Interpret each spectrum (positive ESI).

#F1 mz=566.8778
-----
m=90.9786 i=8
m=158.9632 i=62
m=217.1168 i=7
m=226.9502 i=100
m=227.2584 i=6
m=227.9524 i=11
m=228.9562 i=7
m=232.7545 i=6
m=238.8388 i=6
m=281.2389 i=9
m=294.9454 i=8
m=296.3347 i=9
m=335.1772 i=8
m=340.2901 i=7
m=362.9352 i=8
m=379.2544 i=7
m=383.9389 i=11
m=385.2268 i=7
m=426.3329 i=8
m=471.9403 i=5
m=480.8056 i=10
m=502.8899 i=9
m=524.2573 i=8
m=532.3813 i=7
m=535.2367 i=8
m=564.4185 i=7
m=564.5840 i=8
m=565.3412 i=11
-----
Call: Likely inorganic or metal-containing ion. This scan alone may not settle the call. Estimated probability 0.67. Eluted at 9.4 min.

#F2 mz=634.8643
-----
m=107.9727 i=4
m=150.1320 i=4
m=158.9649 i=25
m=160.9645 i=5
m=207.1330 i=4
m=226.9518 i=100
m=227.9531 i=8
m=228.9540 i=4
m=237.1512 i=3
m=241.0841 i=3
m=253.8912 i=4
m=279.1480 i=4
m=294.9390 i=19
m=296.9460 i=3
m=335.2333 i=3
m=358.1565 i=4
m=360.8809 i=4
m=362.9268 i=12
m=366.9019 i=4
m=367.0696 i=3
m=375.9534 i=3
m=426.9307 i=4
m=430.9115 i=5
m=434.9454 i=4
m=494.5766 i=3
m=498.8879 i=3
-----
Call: Likely inorganic or metal-containing ion. Estimated probability 0.80. Eluted at 10.3 min.

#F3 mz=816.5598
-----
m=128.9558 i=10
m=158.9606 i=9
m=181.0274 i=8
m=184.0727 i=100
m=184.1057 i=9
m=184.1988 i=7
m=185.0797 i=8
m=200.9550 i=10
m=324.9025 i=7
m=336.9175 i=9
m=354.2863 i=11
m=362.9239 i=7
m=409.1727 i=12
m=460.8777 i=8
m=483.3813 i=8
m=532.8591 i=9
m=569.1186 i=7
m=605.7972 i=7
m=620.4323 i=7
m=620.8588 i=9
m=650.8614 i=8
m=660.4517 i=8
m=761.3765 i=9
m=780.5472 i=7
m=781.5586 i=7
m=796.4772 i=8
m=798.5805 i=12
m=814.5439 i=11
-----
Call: Ion formula probably C47H79NO8P+. Eluted at 7.7 min.
Peaks:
m/z 185.0797 C9H13O4+
m/z 184.0727 C5H15NO4P+

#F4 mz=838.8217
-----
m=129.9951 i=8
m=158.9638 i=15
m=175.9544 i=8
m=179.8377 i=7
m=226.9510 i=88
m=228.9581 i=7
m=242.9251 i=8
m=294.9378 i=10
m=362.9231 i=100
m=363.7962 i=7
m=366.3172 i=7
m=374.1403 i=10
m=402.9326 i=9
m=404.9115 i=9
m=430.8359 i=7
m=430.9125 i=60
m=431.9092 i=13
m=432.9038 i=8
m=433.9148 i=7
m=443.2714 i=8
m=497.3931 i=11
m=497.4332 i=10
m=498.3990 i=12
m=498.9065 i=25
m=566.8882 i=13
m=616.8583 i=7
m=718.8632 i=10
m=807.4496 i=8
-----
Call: Probably not a sample metabolite as such: salt cluster ion, C9H11N2O25Na11K+. This scan alone may not settle the call. Estimated probability 0.60. Eluted at 9.8 min.

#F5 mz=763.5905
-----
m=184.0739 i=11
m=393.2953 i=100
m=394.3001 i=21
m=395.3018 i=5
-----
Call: Ion formula probably C41H84N2O8P+. This scan alone may not settle the call. Eluted at 9.2 min.

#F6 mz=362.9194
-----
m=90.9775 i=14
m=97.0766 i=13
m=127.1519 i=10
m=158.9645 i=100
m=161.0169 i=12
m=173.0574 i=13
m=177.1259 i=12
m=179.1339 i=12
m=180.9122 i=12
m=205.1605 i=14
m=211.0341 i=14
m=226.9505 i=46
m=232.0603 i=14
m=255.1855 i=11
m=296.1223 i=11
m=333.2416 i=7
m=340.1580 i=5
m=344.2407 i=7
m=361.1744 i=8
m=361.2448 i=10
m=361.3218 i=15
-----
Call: Likely inorganic or metal-containing ion. This scan alone may not settle the call. Estimated probability 0.67. Eluted at 9.3 min.

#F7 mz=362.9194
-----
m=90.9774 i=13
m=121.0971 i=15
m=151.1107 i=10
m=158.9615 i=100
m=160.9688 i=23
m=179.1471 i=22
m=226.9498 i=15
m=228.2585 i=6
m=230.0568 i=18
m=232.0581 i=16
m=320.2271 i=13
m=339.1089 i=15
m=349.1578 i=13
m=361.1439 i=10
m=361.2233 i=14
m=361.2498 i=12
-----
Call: Likely inorganic or metal-containing ion. This scan alone may not settle the call. Estimated probability 0.74. Eluted at 9.9 min.

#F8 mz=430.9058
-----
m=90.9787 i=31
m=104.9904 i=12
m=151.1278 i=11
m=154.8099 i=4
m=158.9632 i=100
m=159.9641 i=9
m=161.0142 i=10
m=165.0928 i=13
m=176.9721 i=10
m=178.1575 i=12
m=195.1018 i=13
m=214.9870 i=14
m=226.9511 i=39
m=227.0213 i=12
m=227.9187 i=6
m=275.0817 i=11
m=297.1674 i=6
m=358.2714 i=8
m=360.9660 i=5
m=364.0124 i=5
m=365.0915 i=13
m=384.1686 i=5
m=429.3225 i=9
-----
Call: Likely inorganic or metal-containing ion. This scan alone may not settle the call. Estimated probability 0.78. Eluted at 9.7 min.

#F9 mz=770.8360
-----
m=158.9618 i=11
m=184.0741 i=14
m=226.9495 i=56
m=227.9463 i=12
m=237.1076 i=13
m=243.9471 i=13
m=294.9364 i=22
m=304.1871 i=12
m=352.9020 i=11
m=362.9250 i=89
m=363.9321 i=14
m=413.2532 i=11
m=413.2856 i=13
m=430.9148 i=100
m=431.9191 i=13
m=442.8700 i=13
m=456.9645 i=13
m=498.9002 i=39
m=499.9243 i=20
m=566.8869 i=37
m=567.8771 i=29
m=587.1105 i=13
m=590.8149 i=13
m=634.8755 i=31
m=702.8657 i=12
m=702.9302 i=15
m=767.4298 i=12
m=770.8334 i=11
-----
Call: Probably not a sample metabolite as such: salt cluster ion, C8H13O23S2Na10+. This scan alone may not settle the call. Estimated probability 0.65. Eluted at 9.9 min.

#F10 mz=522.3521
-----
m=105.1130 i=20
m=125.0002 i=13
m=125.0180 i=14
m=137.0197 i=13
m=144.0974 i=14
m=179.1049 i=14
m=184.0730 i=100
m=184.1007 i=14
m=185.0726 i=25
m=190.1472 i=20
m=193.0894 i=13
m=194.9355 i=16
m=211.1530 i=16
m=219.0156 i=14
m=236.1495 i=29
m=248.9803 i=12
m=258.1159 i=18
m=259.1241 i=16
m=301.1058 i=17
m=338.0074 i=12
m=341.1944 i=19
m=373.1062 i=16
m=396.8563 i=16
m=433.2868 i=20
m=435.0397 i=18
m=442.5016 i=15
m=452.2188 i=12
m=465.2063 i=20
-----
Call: Ion formula probably C26H53NO7P+. This scan alone may not settle the call. Eluted at 6.3 min.

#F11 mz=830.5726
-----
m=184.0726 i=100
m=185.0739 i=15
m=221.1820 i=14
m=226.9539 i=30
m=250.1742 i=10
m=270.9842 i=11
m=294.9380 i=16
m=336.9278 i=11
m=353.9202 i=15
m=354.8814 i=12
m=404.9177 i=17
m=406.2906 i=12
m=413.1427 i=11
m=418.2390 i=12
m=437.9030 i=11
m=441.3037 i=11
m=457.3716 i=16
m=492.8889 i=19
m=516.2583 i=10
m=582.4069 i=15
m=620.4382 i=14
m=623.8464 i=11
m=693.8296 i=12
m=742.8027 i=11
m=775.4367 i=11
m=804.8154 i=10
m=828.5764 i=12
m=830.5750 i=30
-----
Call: Likely the lipid PC 40:7;O (C48H82NO9P, [M+H-H2O]+). Eluted at 8.2 min.

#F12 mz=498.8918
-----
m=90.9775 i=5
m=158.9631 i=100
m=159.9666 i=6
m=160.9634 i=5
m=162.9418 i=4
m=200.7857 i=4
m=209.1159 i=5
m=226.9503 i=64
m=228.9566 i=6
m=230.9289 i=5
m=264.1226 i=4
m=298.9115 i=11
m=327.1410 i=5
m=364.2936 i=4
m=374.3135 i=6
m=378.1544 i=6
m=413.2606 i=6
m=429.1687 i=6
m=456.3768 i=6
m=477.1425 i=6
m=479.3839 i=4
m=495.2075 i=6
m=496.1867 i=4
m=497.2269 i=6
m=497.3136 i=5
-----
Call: Likely inorganic or metal-containing ion. Estimated probability 0.80. Eluted at 9.8 min.

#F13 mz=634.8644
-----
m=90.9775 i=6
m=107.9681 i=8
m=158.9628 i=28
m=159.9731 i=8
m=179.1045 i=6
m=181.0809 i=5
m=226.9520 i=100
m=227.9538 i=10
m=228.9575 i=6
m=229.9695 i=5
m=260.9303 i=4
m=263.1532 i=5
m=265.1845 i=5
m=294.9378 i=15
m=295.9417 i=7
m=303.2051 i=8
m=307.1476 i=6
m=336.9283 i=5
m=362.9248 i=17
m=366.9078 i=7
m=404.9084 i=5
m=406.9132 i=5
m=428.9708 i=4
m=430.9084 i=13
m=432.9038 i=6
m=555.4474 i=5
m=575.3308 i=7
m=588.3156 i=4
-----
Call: Likely inorganic or metal-containing ion. This scan alone may not settle the call. Estimated probability 0.73. Eluted at 9.8 min.

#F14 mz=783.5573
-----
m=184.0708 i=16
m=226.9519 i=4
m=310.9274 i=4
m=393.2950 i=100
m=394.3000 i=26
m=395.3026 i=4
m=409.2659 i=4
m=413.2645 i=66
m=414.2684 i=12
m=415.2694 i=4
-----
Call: Ion formula probably C44H80O9P+. Another ion of the same compound would help confirm this. Estimated probability 0.52. Eluted at 9.2 min.

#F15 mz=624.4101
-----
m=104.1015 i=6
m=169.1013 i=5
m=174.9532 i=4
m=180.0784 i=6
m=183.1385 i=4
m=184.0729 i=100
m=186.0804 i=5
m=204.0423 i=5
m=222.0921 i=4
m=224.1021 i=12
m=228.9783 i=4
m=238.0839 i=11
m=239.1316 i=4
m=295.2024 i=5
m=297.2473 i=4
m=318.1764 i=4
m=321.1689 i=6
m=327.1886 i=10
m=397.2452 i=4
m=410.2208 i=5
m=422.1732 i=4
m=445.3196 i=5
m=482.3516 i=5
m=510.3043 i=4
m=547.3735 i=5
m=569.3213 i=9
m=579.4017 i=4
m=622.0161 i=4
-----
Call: Ion formula probably C34H59NO7P+. This scan alone may not settle the call. Estimated probability 0.55. Eluted at 7.0 min.
Peaks:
m/z 547.3735 C29H56O7P+ (C5H3N lost)
m/z 224.1021 C8H19NO4P+
m/z 222.0921 C15H12NO+
m/z 184.0729 C5H15NO4P+
m/z 183.1385 C11H19O2+
m/z 180.0784 C6H15NO3P+
m/z 169.1013 C13H13+

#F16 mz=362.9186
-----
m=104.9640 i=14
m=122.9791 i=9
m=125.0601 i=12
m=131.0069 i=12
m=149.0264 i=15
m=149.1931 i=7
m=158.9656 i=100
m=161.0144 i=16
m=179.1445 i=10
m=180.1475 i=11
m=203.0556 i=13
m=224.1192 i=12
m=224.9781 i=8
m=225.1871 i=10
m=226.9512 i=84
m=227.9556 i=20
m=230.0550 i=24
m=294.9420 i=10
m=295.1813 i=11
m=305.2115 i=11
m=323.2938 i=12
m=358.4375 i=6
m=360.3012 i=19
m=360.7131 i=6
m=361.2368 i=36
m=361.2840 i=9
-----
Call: Likely inorganic or metal-containing ion. This scan alone may not settle the call. Estimated probability 0.60. Eluted at 8.8 min.

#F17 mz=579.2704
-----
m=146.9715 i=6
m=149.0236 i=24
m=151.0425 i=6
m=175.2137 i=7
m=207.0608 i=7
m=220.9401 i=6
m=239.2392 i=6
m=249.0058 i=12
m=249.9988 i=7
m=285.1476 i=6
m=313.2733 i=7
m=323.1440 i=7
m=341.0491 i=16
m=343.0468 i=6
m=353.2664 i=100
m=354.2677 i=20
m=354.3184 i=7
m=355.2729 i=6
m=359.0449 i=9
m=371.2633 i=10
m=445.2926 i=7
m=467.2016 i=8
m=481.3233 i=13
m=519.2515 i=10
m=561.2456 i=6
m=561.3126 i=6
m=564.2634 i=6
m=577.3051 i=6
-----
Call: Ion formula probably C28H45NaO9P+. Another ion of the same compound would help confirm this. Estimated probability 0.82. Eluted at 6.3 min.
Peaks:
m/z 313.2733 C19H37O3+
m/z 239.2392 C16H31O+
m/z 207.0608 C9H12NaO4+
m/z 149.0236 C8H5O3+

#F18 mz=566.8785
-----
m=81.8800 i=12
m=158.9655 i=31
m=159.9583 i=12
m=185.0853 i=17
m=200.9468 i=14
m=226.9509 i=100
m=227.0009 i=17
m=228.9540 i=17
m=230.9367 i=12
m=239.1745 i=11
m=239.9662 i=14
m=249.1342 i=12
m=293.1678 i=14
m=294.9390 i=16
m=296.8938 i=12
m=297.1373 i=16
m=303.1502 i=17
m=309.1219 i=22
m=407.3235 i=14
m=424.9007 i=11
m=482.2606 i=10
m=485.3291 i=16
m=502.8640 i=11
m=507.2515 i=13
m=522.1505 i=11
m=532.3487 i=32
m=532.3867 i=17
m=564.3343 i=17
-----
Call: Likely inorganic or metal-containing ion. This scan alone may not settle the call. Estimated probability 0.77. Eluted at 8.9 min.

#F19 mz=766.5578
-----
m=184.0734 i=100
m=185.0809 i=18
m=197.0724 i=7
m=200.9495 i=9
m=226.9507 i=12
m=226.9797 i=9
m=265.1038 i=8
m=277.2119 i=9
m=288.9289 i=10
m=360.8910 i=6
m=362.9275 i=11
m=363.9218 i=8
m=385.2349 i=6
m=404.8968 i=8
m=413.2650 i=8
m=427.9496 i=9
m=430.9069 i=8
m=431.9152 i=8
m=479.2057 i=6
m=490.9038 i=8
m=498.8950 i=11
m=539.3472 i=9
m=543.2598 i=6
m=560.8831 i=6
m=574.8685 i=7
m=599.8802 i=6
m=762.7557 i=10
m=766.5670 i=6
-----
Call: Tentatively the lipid PC 32:0;O2 (C40H80NO10P, [M+H]+). This scan alone may not settle the call. Estimated probability 0.66. Eluted at 8.7 min.
Peaks:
m/z 766.5670 C40H81NO10P+ (precursor)
m/z 185.0809 C9H13O4+
m/z 184.0734 C5H15NO4P+

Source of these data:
Organism or sample type: Acropora yongei
MS platform: maXis
Run details: material: coral tissue extract; extract: 70% methanol; method: C18 UPLC, positive ESI, maXis Q-TOF
Study: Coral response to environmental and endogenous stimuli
Keywords: coral, bleaching, growth, ontogeny
MassIVE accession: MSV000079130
